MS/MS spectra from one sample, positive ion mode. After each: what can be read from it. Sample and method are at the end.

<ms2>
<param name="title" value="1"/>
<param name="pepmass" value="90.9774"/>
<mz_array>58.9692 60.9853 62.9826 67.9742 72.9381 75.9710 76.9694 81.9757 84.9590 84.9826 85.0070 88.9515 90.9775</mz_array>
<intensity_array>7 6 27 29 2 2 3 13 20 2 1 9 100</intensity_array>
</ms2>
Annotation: Reads as inorganic or metal-containing ion. Confidence 0.80. RT 27 s.

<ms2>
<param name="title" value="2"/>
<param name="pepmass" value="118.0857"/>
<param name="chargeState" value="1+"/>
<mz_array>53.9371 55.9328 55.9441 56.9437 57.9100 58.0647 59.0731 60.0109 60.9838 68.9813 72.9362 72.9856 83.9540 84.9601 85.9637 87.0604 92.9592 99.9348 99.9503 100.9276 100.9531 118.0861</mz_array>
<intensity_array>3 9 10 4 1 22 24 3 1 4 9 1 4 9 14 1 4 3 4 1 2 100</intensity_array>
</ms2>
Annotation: Tentative composition C5H12NO2+. RT 41 s.

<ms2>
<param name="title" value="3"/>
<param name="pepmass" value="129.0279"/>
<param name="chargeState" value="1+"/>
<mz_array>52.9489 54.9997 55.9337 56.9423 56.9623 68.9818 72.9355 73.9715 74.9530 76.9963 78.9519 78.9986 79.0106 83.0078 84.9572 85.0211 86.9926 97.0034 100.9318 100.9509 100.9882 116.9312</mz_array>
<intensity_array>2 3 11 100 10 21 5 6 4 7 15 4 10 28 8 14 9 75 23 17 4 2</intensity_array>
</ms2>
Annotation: Reads as inorganic or metal-containing ion. A better scan would help confirm this. Confidence 0.73. RT 49 s.

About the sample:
Acquired on: 6545 Q-TOF LC/MS
Run type: blank
Study: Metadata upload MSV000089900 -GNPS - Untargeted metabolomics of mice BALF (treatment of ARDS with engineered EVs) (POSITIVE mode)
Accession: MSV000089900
